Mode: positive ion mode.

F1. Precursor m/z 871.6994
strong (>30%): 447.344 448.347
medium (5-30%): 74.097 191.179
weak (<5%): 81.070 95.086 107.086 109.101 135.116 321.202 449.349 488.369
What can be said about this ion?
[2M+Na]+ of C26H48O4, probably DINCH, CC(C)CCCCCCOC(=O)C1CCCCC1C(=O)OCCCCCCC(C)C. Another ion of the same compound would help confirm this. (p = 0.74). It comes off at 683 s.
Peak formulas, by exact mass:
191.179: C14H23+
447.344: C26H48NaO4+

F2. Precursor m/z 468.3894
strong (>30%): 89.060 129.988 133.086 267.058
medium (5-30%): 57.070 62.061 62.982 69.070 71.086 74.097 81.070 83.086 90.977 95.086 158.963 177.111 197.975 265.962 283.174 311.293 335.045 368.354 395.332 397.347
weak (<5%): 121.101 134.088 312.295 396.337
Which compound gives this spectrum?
Ion formula probably C24H54NO7+. (p = 0.58). It comes off at 683 s.
Peak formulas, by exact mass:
57.070: C4H9+
69.070: C5H9+
71.086: C5H11+
81.070: C6H9+
83.086: C6H11+
95.086: C7H11+
368.354: C23H46NO2+

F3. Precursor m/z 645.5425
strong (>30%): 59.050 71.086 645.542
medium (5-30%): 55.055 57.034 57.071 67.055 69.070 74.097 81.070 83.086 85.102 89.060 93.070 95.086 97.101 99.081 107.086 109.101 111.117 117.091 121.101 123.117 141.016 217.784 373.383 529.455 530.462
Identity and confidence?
Ion formula probably C39H74NaO5+. It comes off at 685 s.
Peak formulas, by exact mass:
55.055: C4H7+
57.034: C3H5O+
57.071: C4H9+
59.050: C3H7O+
67.055: C5H7+
69.070: C5H9+
71.086: C5H11+
81.070: C6H9+
83.086: C6H11+
85.102: C6H13+
93.070: C7H9+
95.086: C7H11+
97.101: C7H13+
99.081: C6H11O+
107.086: C8H11+
109.101: C8H13+
111.117: C8H15+
117.091: C6H13O2+
123.117: C9H15+
141.016: C4H6NaO4+
373.383: C27H49+
645.542: C39H74NaO5+ (precursor)

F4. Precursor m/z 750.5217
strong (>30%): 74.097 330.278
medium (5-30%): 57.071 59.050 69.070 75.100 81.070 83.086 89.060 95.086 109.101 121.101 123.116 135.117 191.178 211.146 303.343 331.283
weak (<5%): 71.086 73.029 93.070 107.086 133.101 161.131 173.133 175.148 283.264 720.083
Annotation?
Fragments with one fitting formula: 109.101 C8H13+, 95.086 C7H11+, 89.060 C4H9O2+, 83.086 C6H11+, 81.070 C6H9+, 74.097 C4H12N+, 69.070 C5H9+, 59.050 C3H7O+. It comes off at 686 s.

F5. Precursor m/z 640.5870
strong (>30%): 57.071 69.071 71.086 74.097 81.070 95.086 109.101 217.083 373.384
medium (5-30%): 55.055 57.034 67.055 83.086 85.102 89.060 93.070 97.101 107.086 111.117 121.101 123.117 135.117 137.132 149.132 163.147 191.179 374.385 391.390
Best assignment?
Ion formula probably C39H78NO5+. (p = 0.81). It comes off at 689 s.
Peak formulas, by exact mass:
55.055: C4H7+
57.034: C3H5O+
57.071: C4H9+
67.055: C5H7+
69.071: C5H9+
71.086: C5H11+
81.070: C6H9+
83.086: C6H11+
85.102: C6H13+
93.070: C7H9+
95.086: C7H11+
97.101: C7H13+
107.086: C8H11+
109.101: C8H13+
111.117: C8H15+
123.117: C9H15+
135.117: C10H15+
137.132: C10H17+
149.132: C11H17+

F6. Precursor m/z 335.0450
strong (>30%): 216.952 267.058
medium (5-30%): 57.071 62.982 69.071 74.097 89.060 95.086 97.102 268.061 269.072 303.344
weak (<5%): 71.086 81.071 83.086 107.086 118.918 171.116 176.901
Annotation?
Fragments with one fitting formula: 97.102 C7H13+, 95.086 C7H11+, 89.060 C4H9O2+, 74.097 C4H12N+. It comes off at 690 s.

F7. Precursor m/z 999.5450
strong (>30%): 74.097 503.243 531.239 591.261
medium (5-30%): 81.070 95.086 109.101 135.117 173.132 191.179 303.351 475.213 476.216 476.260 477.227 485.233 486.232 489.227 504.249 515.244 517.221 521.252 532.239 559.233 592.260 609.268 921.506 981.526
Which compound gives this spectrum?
Fragments with one fitting formula: 173.132 C13H17+, 135.117 C10H15+, 109.101 C8H13+, 95.086 C7H11+, 81.070 C6H9+, 74.097 C4H12N+. It comes off at 691 s.

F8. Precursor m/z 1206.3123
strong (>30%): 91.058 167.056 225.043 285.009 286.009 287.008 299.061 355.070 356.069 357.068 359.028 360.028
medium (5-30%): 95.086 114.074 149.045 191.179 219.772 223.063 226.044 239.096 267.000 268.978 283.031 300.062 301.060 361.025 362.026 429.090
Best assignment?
Likely siloxane background ion. (p = 0.95). It comes off at 692 s.

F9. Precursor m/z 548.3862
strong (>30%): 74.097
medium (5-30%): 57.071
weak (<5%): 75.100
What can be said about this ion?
Ranked ion formulas (unconfirmed): C32H55NO4P+ (score 0.24, explains 75%). Fragments with one fitting formula: 74.097 C4H12N+. It comes off at 693 s.

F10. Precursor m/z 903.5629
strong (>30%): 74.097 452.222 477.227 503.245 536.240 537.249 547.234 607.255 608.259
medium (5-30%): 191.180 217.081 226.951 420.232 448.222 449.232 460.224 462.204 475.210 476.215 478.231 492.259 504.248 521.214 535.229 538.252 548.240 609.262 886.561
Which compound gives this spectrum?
Likely formula C55H74N4O7 ([M+H]+, ion C55H75N4O7+). (p = 0.84). It comes off at 695 s.
Peak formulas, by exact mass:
74.097: C4H12N+
191.180: C14H23+
217.081: C8H13N2O5+
448.222: C23H32N2O7+•
460.224: C27H30N3O4+
462.204: C26H28N3O5+
475.210: C27H29N3O5+•
476.215: C36H28O+•
492.259: C24H36N4O7+•
536.240: C29H34N3O7+
537.249: C29H35N3O7+•
547.234: C33H31N4O4+
548.240: C30H34N3O7+
607.255: C35H35N4O6+
886.561: C55H74N4O6+•

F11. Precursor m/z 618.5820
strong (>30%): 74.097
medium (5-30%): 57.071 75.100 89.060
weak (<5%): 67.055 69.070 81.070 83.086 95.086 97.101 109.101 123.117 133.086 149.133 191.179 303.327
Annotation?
Ion formula probably C40H76NO3+. (p = 0.56). It comes off at 695 s.
Peak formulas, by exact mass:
57.071: C4H9+
191.179: C14H23+

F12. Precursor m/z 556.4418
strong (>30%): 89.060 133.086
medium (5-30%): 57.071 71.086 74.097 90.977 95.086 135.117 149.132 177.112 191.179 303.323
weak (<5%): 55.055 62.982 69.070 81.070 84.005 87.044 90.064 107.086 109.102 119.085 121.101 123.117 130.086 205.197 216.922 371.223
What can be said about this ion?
Ion formula probably C28H62NO9+. (p = 0.85). It comes off at 701 s.
Peak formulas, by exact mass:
57.071: C4H9+
71.086: C5H11+
81.070: C6H9+
87.044: C4H7O2+
89.060: C4H9O2+
95.086: C7H11+
135.117: C10H15+
149.132: C11H17+
177.112: C8H17O4+
191.179: C14H23+

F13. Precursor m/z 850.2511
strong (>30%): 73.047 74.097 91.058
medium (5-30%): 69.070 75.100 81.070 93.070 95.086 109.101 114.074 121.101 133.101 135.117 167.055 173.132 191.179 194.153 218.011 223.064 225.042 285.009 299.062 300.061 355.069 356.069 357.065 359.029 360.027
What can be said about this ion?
Likely siloxane background ion. (p = 0.95). It comes off at 701 s.

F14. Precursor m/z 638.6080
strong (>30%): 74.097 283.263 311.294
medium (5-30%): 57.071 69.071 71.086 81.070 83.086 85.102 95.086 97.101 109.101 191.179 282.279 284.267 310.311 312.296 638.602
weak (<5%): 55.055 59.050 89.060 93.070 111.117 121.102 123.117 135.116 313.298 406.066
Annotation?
Ion formula probably C40H80NO4+. It comes off at 703 s.

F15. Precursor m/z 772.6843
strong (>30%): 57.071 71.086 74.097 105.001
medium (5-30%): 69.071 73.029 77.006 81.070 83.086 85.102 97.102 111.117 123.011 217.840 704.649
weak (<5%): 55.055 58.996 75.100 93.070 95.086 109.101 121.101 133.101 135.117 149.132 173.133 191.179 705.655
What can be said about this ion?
Fragments with one fitting formula: 111.117 C8H15+, 97.102 C7H13+, 85.102 C6H13+, 83.086 C6H11+, 81.070 C6H9+, 74.097 C4H12N+, 73.029 C3H5O2+, 71.086 C5H11+. It comes off at 704 s.

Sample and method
Source given for the study: environmental samples
Mass spectrometer: Q Exactive HF
Preparation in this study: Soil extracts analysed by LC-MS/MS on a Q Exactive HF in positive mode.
Material: forest soil
Method: positive mode LC-MS/MS, Q Exactive HF
Setting: forest
Project: Tuebingen Forest Soil Meta-Metabolome
